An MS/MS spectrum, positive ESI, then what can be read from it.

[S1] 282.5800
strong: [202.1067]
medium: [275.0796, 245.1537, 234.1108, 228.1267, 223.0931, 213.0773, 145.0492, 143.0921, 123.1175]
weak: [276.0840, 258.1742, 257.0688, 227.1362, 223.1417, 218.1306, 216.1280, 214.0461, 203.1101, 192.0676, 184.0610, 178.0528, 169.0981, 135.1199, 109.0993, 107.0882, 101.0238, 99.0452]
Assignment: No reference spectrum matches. No confident formula. Eluted at 217 s.

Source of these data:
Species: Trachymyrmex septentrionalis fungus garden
Mass spectrometer: maXis
Sample metadata: material: fungus garden; method: C18 reversed phase, ESI positive, maXis Q-TOF; extract: dichloromethane:methanol 2:1
Title: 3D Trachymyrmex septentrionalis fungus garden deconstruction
